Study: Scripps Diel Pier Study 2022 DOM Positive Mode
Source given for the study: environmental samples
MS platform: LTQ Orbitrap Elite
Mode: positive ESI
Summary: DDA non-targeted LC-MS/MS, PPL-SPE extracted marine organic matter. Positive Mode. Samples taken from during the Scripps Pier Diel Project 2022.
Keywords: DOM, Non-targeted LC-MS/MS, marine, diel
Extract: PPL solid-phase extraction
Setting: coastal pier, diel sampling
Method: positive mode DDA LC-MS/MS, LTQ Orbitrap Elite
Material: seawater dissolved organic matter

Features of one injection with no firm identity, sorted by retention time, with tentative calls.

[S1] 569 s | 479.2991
479.297 999 C27H43O7+ (precursor)
461.288 49 C27H41O6+ (loss of H2O)
447.271 236 C26H39O6+ (loss of CH4O)
443.354 282
442.355 75
335.218 57
321.207 91
237.184 66 C15H25O2+
229.122 64 C15H17O2+
219.174 72
211.112 73 C15H15O+
205.121 99 C13H17O2+
201.127 84 C14H17O+
193.158 315 C13H21O+
187.111 67 C13H15O+
175.112 48 C12H15O+
161.096 50 C11H13O+
159.116 111 C12H15+
151.111 136 C10H15O+
151.075 57 C9H11O2+
147.080 68 C10H11O+
145.101 121 C11H13+
137.059 47 C8H9O2+
135.080 69 C9H11O+
133.101 74 C10H13+
123.117 89 C9H15+
121.101 56 C9H13+
109.101 294 C8H13+
109.064 49 C7H9O+
107.085 82 C8H11+
105.070 59 C8H9+
95.085 59 C7H11+
93.069 77 C7H9+
85.064 53 C5H9O+
83.049 67 C5H7O+
81.069 47 C6H9+
-> Tentative composition C27H43O7+. (p = 0.61)

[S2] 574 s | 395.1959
385.002 60
383.999 180
377.283 72
377.246 83
377.210 118
363.195 55
349.214 84
335.198 82
335.163 68 C22H23O3+ (loss of CH4N2O)
321.184 67 C22H25O2+ (loss of CH2N2O2)
321.147 66 C21H21O3+ (loss of C2H6N2O)
267.173 75 C19H23O+ (loss of C4H4N2O3)
232.075 345 C16H10NO+ (loss of C7H17NO3)
215.142 55 C15H19O+ (loss of C8H8N2O3)
201.127 73 C14H17O+ (loss of C9H10N2O3)
199.110 59 C14H15O+ (loss of C9H12N2O3)
189.090 56 C12H13O2+
187.111 53 C13H15O+
185.132 63 C14H17+
175.111 55 C12H15O+
173.132 61 C13H17+
173.095 62 C12H13O+
161.095 66 C11H13O+
159.116 78 C12H15+
149.095 54 C10H13O+
145.101 81 C11H13+
133.101 81 C10H13+
129.091 999 C7H13O2+
121.101 65 C9H13+
119.085 82 C9H11+
109.100 83 C8H13+
109.064 61 C7H9O+
107.085 68 C8H11+
97.064 62 C6H9O+
95.085 63 C7H11+
69.069 118 C5H9+
-> Tentative composition C23H27N2O4+. (p = 0.79)

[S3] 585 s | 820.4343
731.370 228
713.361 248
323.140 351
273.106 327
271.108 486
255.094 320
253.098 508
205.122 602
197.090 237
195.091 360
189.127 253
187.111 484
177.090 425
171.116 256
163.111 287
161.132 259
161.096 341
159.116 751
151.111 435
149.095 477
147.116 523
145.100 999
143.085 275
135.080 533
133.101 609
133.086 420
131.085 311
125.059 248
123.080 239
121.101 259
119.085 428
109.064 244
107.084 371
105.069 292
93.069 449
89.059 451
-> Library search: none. Formula: undetermined. Fragments with one fitting formula: 171.116 C13H15+, 163.111 C11H15O+, 161.132 C12H17+, 159.116 C12H15+, 151.111 C10H15O+, 149.095 C10H13O+, 147.116 C11H15+, 145.100 C11H13+, 143.085 C11H11+, 135.080 C9H11O+, 133.101 C10H13+, 133.086 C6H13O3+, 131.085 C10H11+, 125.059 C7H9O2+, 123.080 C8H11O+, 121.101 C9H13+, 119.085 C9H11+, 109.064 C7H9O+, 107.084 C8H11+, 105.069 C8H9+, 93.069 C7H9+, 89.059 C4H9O2+.

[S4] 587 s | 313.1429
295.206 225
295.169 410
285.185 240
285.146 286
281.188 260
281.152 278
281.119 134
271.169 220
267.173 242
253.195 145
253.158 451
253.120 194 C17H17O2+ (loss of C2H4O2)
239.179 150
239.142 466 C17H19O+ (loss of C2H2O3)
239.107 132
229.120 209
229.085 258 C14H13O3+ (loss of C5H8O)
225.164 128
225.127 203 C16H17O+ (loss of C3H4O3)
218.130 352 C14H18O2+•
203.107 216
201.127 145 C14H17O+ (loss of C5H4O3)
197.132 142 C15H17+ (loss of C4H4O4)
187.111 346 C13H15O+ (loss of C6H6O3)
185.132 147 C14H17+ (loss of C5H4O4)
183.116 176 C14H15+ (loss of C5H6O4)
175.076 128
171.116 131 C13H15+ (loss of C6H6O4)
157.100 161 C12H13+ (loss of C7H8O4)
149.023 715 C8H5O3+ (loss of C11H16O)
147.117 137 C11H15+ (loss of C8H6O4)
133.101 159 C10H13+ (loss of C9H8O4)
109.101 144 C8H13+
95.085 159 C7H11+
91.054 999 C7H7+
85.065 143 C5H9O+
-> Likely Benzyl butyl phthalate, CCCCOC(=O)c1ccccc1C(=O)OCc1ccccc1 or a close isomer (C19H20O4, [M+H]+). (p = 0.80).
Structure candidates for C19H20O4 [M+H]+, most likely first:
Benzyl butyl phthalate, CCCCOC(=O)c1ccccc1C(=O)OCc1ccccc1, p=44%
not listed, p=56%

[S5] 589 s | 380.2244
380.227 345 C21H34NO3S+ (precursor)
348.198 128 C20H30NO2S+ (loss of CH4O)
348.145 30
332.221 62 C20H30NO3+ (loss of CH4S)
306.186 85 C18H28NOS+ (loss of C3H6O2)
300.195 284 C19H26NO2+ (loss of C2H8OS)
289.179 270 C18H25O3+ (loss of C3H9NS)
271.169 32
263.200 27
261.184 173 C17H25O2+ (loss of C4H9NOS)
257.153 242 C17H21O2+ (loss of C4H13NOS)
247.168 360 C16H23O2+ (loss of C5H11NOS)
233.116 33
229.158 999 C16H21O+ (loss of C5H13NO2S)
215.142 470 C15H19O+ (loss of C6H15NO2S)
211.147 47 C16H19+ (loss of C5H15NO3S)
203.179 52 C15H23+ (loss of C6H11NO3S)
202.085 34
201.163 138 C15H21+ (loss of C6H13NO3S)
201.091 57 C13H13O2+ (loss of C8H21NOS)
191.106 64 C12H15O2+ (loss of C9H19NOS)
187.148 164 C14H19+ (loss of C7H15NO3S)
173.132 106 C13H17+
173.095 337 C12H13O+
172.088 245 C12H12O+•
165.091 37
159.080 191 C11H11O+
149.132 43 C11H17+
145.064 56 C10H9O+
133.101 66 C10H13+
121.100 50 C9H13+
118.032 40 C4H8NOS+
109.100 51 C8H13+
105.069 48 C8H9+
92.053 34
75.026 412 C3H7S+
-> Tentative composition C21H34NO3S+. (p = 0.61)

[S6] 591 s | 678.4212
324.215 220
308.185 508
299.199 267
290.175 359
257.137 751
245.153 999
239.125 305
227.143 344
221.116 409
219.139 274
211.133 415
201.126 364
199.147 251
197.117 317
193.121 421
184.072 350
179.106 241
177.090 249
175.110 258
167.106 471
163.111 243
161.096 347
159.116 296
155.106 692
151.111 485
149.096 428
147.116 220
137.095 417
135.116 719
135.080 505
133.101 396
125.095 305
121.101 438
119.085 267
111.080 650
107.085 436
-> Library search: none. Ranked ion formulas (unconfirmed): C37H60NO10+ 0.65. If right, neutral C37H56O10, [M+NH4]+. If C37H60NO10+: fragments: 324.215 C18H30NO4+, 308.185 C17H26NO4+, 299.199 C20H27O2+, 257.137 C13H21O5+, 245.153 C16H21O2+, 227.143 C16H19O+, 221.116 C13H17O3+, 211.133 C12H19O3+, 201.126 C14H17O+, 199.147 C15H19+, 193.121 C12H17O2+, 179.106 C11H15O2+, 177.090 C11H13O2+, 175.110 C12H15O+, 167.106 C10H15O2+, 163.111 C11H15O+, 161.096 C11H13O+, 159.116 C12H15+, 155.106 C9H15O2+, 151.111 C10H15O+, 149.096 C10H13O+, 147.116 C11H15+, 137.095 C9H13O+, 135.116 C10H15+, 135.080 C9H11O+, 133.101 C10H13+, 125.095 C8H13O+, 121.101 C9H13+, 119.085 C9H11+, 111.080 C7H11O+, 107.085 C8H11+.

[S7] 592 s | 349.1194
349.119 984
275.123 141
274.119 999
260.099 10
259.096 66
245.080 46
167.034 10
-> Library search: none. Ranked ion formulas (unconfirmed): C19H22ClO4+ 0.09.

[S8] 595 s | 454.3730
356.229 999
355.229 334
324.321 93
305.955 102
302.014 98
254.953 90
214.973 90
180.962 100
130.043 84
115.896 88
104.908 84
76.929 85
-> Tentative composition C23H52NO7+. This scan alone may not settle the call.
